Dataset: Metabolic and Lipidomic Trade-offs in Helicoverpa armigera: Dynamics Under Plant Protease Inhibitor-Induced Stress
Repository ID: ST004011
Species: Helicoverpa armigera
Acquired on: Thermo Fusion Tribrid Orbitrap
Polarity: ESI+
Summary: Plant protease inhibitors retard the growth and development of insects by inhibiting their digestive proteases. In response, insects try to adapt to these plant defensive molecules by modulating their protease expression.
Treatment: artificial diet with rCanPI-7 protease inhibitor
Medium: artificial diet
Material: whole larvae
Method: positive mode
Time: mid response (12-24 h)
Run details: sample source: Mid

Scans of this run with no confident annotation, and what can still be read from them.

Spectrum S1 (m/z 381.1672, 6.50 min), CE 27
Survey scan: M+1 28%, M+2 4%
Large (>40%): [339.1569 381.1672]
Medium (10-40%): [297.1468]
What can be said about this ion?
Ion formula probably C23H25O5+. This scan alone may not settle the call.
Annotated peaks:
- m/z 381.1672 C23H25O5+ precursor
- m/z 339.1569 C21H23O4+ (C2H2O lost)
- m/z 297.1468 C19H21O3+ (C4H4O2 lost)

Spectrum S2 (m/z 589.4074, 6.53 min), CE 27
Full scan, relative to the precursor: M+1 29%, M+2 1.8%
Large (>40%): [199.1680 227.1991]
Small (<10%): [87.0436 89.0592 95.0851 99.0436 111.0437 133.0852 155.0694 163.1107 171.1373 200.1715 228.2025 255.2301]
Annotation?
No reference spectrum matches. Tentative formulas, best first: C30H57N2O9+ (score 0.15, explains 90%). Small ions: 89.0592 C4H9O2+.

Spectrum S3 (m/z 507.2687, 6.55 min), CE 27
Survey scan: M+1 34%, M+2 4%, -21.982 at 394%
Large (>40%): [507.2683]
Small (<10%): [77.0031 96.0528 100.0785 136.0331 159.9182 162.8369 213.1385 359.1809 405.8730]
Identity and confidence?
Composition C29H40NaO6+; not identified further. This ion alone may not settle the call.

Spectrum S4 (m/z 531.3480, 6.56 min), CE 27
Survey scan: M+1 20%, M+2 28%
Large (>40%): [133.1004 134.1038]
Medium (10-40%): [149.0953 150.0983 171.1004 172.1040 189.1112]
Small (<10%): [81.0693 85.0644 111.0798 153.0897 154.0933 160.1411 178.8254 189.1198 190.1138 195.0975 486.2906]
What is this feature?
Likely formula C31H44O6 ([M+NH4]+, ion C31H48NO6+). Class: Benzene and substituted derivatives. What was isolated is the M+1 isotope of that ion.

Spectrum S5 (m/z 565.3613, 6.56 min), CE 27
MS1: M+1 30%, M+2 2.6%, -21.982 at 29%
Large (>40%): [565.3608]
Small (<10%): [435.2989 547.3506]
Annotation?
Likely formula C29H54N2O5S ([M+Na]+, ion C29H54N2NaO5S+). Class: Fatty Acyls. This ion alone may not settle the call.
Annotated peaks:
- m/z 565.3608 C29H54N2NaO5S+ precursor
- m/z 547.3506 C29H52N2NaO4S+ (H2O lost)

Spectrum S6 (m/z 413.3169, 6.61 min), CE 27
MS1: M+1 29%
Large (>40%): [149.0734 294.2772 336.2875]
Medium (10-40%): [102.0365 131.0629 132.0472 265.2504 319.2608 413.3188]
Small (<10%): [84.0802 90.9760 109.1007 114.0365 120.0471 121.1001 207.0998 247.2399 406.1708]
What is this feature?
Likely formula C23H44N2O2S ([M+H]+, ion C23H45N2O2S+).
Annotated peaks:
- m/z 413.3188 C23H45N2O2S+ precursor
- m/z 336.2875 C21H38NO2+ (C2H7NS lost)
- m/z 319.2608 C21H35O2+ (C2H10N2S lost)
- m/z 294.2772 C19H36NO+ (C4H9NOS lost)
- m/z 265.2504 C18H33O+ (C5H12N2OS lost)
- m/z 247.2399 C18H31+ (C5H14N2O2S lost)
- m/z 149.0734 C5H13N2OS+
- m/z 132.0472 C5H10NOS+
- m/z 131.0629 C5H11N2S+
- m/z 121.1001 C9H13+
- m/z 120.0471 C4H10NOS+
- m/z 114.0365 C5H8NS+
- m/z 109.1007 C8H13+
- m/z 102.0365 C4H8NS+
- m/z 84.0802 C5H10N+
Ranked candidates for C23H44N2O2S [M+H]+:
- CCCCCCCCC=CCCCCCCCC(=O)NCCC(=O)NCCS (in silico) (18%)
- other (82%)

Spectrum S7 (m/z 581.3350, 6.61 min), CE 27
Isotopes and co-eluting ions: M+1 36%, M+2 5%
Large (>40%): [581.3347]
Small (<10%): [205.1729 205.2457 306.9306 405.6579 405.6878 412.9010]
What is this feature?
Ion formula probably C29H54KN2O5S+. This ion alone may not settle the call.

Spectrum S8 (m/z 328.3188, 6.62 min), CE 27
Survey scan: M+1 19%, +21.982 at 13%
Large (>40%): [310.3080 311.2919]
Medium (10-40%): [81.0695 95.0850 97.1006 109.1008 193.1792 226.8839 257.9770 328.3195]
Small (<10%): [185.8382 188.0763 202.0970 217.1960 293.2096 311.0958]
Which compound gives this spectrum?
[M+H]+ of C20H41NO2; a weak lead is NAE 18:0, CCCCCCCCCCCCCCCCCC(=O)NCCO or something close to it.
Annotated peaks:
- m/z 328.3195 C20H42NO2+ precursor
- m/z 311.2919 C20H39O2+ (NH3 lost)
- m/z 310.3080 C20H40NO+ (H2O lost)
- m/z 109.1008 C8H13+
- m/z 97.1006 C7H13+
- m/z 95.0850 C7H11+
- m/z 81.0695 C6H9+
Ranked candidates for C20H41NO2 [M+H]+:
- NAE 18:0, CCCCCCCCCCCCCCCCCC(=O)NCCO (34%)
- other (66%)

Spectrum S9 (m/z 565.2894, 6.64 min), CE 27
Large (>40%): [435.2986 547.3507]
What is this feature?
Ion formula probably C32H46KO6+. This ion alone may not settle the call. The spectrum may be mixed.
Annotated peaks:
- m/z 435.2986 C28H44KO+ (C4H2O5 lost)

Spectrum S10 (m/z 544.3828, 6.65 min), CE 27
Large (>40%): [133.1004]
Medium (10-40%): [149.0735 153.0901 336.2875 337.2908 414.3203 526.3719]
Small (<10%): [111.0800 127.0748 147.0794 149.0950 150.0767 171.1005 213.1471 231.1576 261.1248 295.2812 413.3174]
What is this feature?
Likely formula C29H54N2O5S ([M+H]+, ion C29H55N2O5S+). Class: Fatty Acyls. What was isolated is the M+1 isotope of that ion. The spectrum may be mixed.

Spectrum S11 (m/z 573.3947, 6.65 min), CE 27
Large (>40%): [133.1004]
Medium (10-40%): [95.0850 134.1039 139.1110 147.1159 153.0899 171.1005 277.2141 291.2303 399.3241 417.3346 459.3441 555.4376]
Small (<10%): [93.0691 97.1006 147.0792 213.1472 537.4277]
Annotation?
Likely formula C34H50O6 ([M+NH4]+, ion C34H54NO6+). What was isolated is the M+1 isotope of that ion. The spectrum may be mixed.

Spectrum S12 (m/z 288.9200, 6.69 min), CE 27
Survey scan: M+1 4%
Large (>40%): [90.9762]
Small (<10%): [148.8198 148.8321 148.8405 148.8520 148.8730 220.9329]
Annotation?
Likely inorganic or metal-containing ion.

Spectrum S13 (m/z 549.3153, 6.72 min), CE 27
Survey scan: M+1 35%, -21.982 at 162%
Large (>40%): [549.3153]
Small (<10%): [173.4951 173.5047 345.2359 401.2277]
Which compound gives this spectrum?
Likely formula C32H46O6 ([M+Na]+, ion C32H46NaO6+). This ion alone may not settle the call.
Annotated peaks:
- m/z 549.3153 C32H46NaO6+ precursor
- m/z 345.2359 C20H34NaO3+

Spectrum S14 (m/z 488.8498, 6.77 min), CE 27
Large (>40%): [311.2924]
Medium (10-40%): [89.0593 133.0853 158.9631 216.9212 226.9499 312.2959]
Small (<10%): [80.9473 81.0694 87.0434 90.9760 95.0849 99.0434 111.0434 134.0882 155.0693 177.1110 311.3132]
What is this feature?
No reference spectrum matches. No formula scored well. Small ions: 89.0593 C4H9O2+, 87.0434 C4H7O2+. Possible markers: 89.0593 (polyethylene glycol unit). The spectrum may be mixed.

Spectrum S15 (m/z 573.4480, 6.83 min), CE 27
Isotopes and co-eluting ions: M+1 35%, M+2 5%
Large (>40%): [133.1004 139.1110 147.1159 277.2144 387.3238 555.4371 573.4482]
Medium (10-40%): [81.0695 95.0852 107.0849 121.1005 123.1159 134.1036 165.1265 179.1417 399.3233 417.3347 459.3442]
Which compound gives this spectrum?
Ion formula probably C36H61O5+. This scan alone may not settle the call.
Annotated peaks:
- m/z 573.4482 C36H61O5+ precursor
- m/z 555.4371 C36H59O4+ (H2O lost)
- m/z 459.3442 C29H47O4+ (C7H14O lost)
- m/z 417.3347 C27H45O3+ (C9H16O2 lost)
- m/z 399.3233 C27H43O2+ (C9H18O3 lost)
- m/z 387.3238 C26H43O2+ (C10H18O3 lost)
- m/z 277.2144 C18H29O2+
- m/z 179.1417 C12H19O+
- m/z 165.1265 C11H17O+
- m/z 147.1159 C11H15+
- m/z 139.1110 C9H15O+
- m/z 133.1004 C10H13+
- m/z 123.1159 C9H15+
- m/z 121.1005 C9H13+
- m/z 107.0849 C8H11+
- m/z 95.0852 C7H11+
- m/z 81.0695 C6H9+

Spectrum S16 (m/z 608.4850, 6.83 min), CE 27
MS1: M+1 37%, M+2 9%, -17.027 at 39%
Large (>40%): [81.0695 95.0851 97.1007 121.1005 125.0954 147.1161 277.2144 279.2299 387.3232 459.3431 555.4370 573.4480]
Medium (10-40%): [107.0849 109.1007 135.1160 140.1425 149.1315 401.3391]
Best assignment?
Ion formula probably C36H66NO6+. This ion alone may not settle the call.
Annotated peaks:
- m/z 573.4480 C36H61O5+ (H2O + NH3 lost)
- m/z 555.4370 C36H59O4+ (2 H2O + NH3 lost)
- m/z 401.3391 C27H45O2+
- m/z 387.3232 C26H43O2+
- m/z 279.2299 C18H31O2+
- m/z 277.2144 C18H29O2+
- m/z 149.1315 C11H17+
- m/z 147.1161 C11H15+
- m/z 135.1160 C10H15+
- m/z 125.0954 C8H13O+
- m/z 121.1005 C9H13+
- m/z 109.1007 C8H13+
- m/z 107.0849 C8H11+
- m/z 97.1007 C7H13+
- m/z 95.0851 C7H11+
- m/z 81.0695 C6H9+

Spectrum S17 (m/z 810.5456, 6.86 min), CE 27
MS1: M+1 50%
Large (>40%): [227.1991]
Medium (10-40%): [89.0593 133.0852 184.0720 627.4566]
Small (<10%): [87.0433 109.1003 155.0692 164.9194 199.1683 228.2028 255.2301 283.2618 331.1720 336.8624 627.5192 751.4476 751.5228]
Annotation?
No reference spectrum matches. No formula scored well. Small ions: 89.0593 C4H9O2+, 87.0433 C4H7O2+.

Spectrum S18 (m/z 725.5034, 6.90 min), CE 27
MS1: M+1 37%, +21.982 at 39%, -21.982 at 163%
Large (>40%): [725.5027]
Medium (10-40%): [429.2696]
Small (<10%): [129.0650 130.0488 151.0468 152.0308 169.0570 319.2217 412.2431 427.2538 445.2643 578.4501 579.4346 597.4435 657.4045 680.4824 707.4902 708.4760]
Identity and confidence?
Likely formula C41H70N2O7 ([M+Na]+, ion C41H70N2NaO7+). This scan alone may not settle the call.
Annotated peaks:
- m/z 725.5027 C41H70N2NaO7+ precursor
- m/z 708.4760 C41H67NNaO7+ (NH3 lost)
- m/z 707.4902 C41H68N2NaO6+ (H2O lost)
- m/z 680.4824 C40H67NNaO6+ (CH3NO lost)
- m/z 169.0570 C5H10N2NaO3+
- m/z 152.0308 C5H7NNaO3+
- m/z 151.0468 C5H8N2NaO2+
- m/z 130.0488 C5H8NO3+
- m/z 129.0650 C5H9N2O2+

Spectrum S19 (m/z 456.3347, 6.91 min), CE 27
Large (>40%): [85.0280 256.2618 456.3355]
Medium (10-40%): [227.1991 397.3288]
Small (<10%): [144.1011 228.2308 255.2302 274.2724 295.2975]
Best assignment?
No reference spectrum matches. Tentative formulas, best first: C25H46NO6+ (score 0.25, explains 100%). Small ions: 85.0280 C4H5O2+. The spectrum may be mixed.

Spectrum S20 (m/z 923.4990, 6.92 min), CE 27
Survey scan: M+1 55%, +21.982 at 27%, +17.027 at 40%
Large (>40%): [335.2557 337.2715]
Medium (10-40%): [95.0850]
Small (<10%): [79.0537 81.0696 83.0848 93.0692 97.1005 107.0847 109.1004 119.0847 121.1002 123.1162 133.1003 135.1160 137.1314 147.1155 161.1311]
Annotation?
Likely formula C45H80O15P2 ([M+H]+, ion C45H81O15P2+). Class: Glycerophospholipids.
Annotated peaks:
- m/z 337.2715 C21H37O3+
- m/z 335.2557 C21H35O3+
- m/z 135.1160 C10H15+
- m/z 121.1002 C9H13+
- m/z 109.1004 C8H13+
- m/z 107.0847 C8H11+
- m/z 95.0850 C7H11+
- m/z 81.0696 C6H9+
Ranked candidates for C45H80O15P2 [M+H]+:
- CCC=CC=CC=CCCCCCCCCCC(=O)OCC(O)COP(=O)(O)OCC(O)COP(=O)(O)OCC(O)COC(=O)CCCCCCCCC=CC=CCCCCC (30%)
- other (70%)

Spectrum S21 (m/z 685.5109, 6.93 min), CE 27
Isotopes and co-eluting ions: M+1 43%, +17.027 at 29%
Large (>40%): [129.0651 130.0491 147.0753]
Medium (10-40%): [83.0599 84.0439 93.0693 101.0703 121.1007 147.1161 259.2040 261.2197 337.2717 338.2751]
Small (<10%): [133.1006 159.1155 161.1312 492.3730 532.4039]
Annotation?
Likely formula C41H68N2O6 ([M+H]+, ion C41H69N2O6+). Class: Carboxylic acids and derivatives.
Annotated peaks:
- m/z 337.2717 C21H37O3+
- m/z 261.2197 C18H29O+
- m/z 259.2040 C18H27O+
- m/z 161.1312 C12H17+
- m/z 159.1155 C12H15+
- m/z 147.1161 C11H15+
- m/z 147.0753 C5H11N2O3+
- m/z 133.1006 C10H13+
- m/z 130.0491 C5H8NO3+
- m/z 129.0651 C5H9N2O2+
- m/z 121.1007 C9H13+
- m/z 101.0703 C4H9N2O+
- m/z 93.0693 C7H9+
- m/z 84.0439 C4H6NO+
- m/z 83.0599 C4H7N2+
Ranked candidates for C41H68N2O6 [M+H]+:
- CCCCCC=CCC=CCCCCCCCC(=O)OC(C)C=CCC=CCC=CCCCCCCCC(=O)NC(CCC(N)=O)C(=O)O (30%)
- other (70%)

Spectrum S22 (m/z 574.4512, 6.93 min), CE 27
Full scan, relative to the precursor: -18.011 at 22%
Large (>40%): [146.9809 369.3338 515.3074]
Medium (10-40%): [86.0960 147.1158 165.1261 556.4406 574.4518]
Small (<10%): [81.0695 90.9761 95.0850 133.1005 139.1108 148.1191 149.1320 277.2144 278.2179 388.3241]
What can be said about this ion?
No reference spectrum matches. No formula scored well. Neutral losses: H2O to 556.4406. Small ions: 149.1320 C11H17+, 133.1005 C10H13+, 95.0850 C7H11+, 86.0960 C5H12N+, 81.0695 C6H9+. Possible markers: 86.0960 (leucine or isoleucine immonium).

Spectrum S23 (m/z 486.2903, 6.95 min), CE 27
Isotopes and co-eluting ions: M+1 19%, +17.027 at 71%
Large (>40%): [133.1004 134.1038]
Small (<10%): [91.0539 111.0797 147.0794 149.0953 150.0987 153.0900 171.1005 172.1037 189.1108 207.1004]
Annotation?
[M+H]+ of C29H40O6; best candidate, uncertain: CCCc1ccc(C2OC(C(O)CO)C3OC(c4ccc(CCC)cc4)OC(CCC)C3O2)cc1. Class: Benzene and substituted derivatives. What was isolated is the M+1 isotope of that ion.

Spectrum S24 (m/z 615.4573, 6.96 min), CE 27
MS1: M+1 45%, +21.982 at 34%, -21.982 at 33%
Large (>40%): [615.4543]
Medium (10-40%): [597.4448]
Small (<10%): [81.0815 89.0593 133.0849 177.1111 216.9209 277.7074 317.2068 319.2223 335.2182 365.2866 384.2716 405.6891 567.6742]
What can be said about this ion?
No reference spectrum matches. Tentative formulas, best first: C33H63N2O8+ (score 0.37, explains 78%). Neutral losses: H2O to 597.4448. Small ions: 89.0593 C4H9O2+. Possible markers: 89.0593 (polyethylene glycol unit).

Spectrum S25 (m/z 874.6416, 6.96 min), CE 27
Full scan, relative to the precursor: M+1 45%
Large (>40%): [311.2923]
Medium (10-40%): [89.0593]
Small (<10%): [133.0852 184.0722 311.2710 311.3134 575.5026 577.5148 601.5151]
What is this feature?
Likely formula C44H88O15 ([M+NH4]+, ion C44H92NO15+).
Annotated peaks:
- m/z 311.2923 C20H39O2+
- m/z 133.0852 C6H13O3+
- m/z 89.0593 C4H9O2+
Ranked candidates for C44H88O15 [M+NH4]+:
- CCCCCCCCCCCCCCCCCC(=O)OCCOCCOCCOCCOCCOCCOCCOCCOCCOCCOCCOCCOCCO (in silico) (22%)
- other (78%)
